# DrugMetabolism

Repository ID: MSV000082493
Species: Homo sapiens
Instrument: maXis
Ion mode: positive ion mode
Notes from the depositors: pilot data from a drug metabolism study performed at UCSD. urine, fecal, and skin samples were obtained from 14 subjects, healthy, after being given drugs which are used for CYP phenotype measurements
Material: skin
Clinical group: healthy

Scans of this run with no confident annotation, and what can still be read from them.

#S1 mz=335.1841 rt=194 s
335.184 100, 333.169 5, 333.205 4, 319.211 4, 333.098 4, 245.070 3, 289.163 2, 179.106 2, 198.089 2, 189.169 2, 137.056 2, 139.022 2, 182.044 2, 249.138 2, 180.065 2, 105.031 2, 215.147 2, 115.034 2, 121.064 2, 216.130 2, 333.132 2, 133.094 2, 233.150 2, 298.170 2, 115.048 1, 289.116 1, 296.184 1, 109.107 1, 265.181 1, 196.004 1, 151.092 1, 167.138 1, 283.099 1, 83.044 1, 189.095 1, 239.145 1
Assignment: Tentative composition C17H28NaO5+. Another ion of the same compound would help confirm this.

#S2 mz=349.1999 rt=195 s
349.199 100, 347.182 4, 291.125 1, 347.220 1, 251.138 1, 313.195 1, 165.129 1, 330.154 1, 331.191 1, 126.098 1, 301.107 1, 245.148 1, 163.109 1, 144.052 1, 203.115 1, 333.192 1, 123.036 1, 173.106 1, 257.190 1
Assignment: Composition C20H29O5+; not identified further. This scan alone may not settle the call.

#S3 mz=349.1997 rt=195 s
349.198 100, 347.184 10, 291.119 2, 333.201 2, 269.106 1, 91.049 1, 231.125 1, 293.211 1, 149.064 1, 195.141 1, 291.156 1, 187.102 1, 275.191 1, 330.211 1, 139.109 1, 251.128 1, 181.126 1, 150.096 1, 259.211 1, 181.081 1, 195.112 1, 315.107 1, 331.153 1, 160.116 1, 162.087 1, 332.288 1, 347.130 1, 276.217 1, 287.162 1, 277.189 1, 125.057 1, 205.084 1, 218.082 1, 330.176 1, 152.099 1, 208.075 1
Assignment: Composition C20H29O5+; not identified further. This scan alone may not settle the call.

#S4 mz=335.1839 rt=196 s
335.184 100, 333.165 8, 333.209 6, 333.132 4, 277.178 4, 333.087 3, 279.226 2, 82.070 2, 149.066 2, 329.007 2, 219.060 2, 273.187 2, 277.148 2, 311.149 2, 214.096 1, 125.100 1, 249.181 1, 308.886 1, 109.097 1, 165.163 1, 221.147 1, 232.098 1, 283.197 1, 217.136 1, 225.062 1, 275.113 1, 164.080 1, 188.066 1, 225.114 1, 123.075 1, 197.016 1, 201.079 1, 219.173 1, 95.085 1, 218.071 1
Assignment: Tentative composition C17H28NaO5+. Another ion of the same compound would help confirm this.

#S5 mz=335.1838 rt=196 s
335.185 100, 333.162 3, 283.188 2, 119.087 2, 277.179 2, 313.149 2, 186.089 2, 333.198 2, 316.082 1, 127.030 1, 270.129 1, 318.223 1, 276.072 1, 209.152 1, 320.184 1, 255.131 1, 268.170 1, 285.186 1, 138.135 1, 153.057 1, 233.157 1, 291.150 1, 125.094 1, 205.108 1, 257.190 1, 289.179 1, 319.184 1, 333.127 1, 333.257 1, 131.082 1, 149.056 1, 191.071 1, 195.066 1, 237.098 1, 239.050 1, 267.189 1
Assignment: Tentative composition C17H28NaO5+. Another ion of the same compound would help confirm this.

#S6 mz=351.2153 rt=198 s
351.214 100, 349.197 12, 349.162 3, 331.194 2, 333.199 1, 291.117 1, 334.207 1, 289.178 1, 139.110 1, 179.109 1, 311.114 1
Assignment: Ion C18H32NaO5+, likely [M+Na]+ of C18H32O5; structure open.

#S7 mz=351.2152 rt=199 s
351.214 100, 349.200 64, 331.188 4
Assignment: Tentative composition C18H32NaO5+. This scan alone may not settle the call.

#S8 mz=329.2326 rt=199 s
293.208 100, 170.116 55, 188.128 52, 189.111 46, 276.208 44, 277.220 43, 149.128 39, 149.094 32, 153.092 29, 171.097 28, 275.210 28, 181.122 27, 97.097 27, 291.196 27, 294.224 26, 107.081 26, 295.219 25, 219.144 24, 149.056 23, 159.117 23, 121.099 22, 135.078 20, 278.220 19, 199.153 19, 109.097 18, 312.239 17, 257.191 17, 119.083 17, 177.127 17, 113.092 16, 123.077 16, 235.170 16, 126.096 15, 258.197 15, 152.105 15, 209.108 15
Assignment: Tentative composition C18H33O5+. This spectrum alone may not be enough to confirm it. Some main peaks are unassigned, so the spectrum may be mixed.

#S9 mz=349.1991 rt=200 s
349.199 100 <C20H29O5+ precursor>, 331.189 4 <C20H27O4+ (loss of H2O)>, 347.182 3, 332.198 1
Assignment: Tentative composition C20H29O5+.
Candidates for C20H28O5 [M+H]+, with the chance of each: 0.10 CC(C)C(=O)C12C(=O)C=C3OC(C(C)(C)O)CC3(CCC1(C)C)C2=O; 0.90 other

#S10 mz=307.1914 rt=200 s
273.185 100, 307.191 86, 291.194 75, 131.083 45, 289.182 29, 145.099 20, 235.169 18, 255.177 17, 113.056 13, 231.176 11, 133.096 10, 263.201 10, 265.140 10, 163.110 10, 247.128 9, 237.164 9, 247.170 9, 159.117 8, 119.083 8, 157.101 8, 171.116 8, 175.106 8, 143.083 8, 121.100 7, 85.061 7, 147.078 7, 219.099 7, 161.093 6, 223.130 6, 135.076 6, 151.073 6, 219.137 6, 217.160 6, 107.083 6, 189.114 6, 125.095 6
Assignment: Tentative composition C18H27O4+.

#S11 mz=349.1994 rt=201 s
349.200 100 <C20H29O5+ precursor>, 331.190 5 <C20H27O4+ (loss of H2O)>, 347.184 3, 332.193 1, 347.148 1
Assignment: Ion C20H29O5+, likely [M+H]+ of C20H28O5; structure open. This scan alone may not settle the call.

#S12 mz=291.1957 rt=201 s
291.194 100 <C18H27O3+ precursor>, 273.186 83 <C18H25O2+ (loss of H2O)>, 217.158 17 <C15H21O+ (loss of C3H6O2)>, 274.186 16, 275.201 14, 255.178 13, 119.080 11, 231.175 11 <C16H23O+ (loss of C2H4O2)>, 161.102 9, 247.168 8 <C16H23O2+ (loss of C2H4O)>, 147.114 8, 135.076 8, 149.092 7, 171.117 7 <C13H15+>, 147.078 7, 263.160 7, 131.082 6, 185.137 6, 199.151 6, 232.178 6, 133.099 6, 121.058 6, 213.160 6, 289.180 5, 155.085 5 <C12H11+>, 151.111 5 <C10H15O+>, 197.134 5, 251.103 5, 109.061 5, 192.156 4, 158.068 4, 257.190 4, 109.103 4, 275.249 4, 81.064 4, 163.106 4
Assignment: Tentative composition C18H27O3+.

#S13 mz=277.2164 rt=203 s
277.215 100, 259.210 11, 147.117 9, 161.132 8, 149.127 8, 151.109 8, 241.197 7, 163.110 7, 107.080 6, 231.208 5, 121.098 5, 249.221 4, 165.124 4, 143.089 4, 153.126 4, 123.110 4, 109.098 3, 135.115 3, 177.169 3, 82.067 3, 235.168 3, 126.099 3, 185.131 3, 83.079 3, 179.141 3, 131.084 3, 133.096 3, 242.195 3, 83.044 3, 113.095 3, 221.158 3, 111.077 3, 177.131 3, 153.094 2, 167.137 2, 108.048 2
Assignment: Composition C18H29O2+; not identified further.

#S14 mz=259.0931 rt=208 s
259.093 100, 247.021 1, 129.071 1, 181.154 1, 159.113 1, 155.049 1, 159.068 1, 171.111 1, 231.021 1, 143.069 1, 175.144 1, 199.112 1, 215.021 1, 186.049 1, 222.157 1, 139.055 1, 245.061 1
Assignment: Tentative composition C13H16NaO4+. This scan alone may not settle the call.

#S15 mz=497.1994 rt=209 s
497.199 100 <C22H34NaO11+ precursor>, 259.095 77, 261.109 58, 437.176 21 <C20H30NaO9+ (loss of C2H4O2)>, 261.145 17, 377.154 11, 262.115 10, 260.097 7, 438.185 7, 263.158 5 <C14H24NaO3+>, 495.278 5, 175.109 5 <C10H16NaO+>, 494.301 4, 495.245 4, 495.311 4, 259.138 4, 317.139 3, 262.146 3, 95.041 3, 235.136 3, 135.077 2, 199.084 2
Assignment: Tentative composition C22H34NaO11+. This scan alone may not settle the call.

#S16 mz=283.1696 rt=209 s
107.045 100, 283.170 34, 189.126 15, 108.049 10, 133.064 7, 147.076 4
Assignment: Tentative composition C19H23O2+. This scan alone may not settle the call. Some main peaks are unassigned, so the spectrum may be mixed.
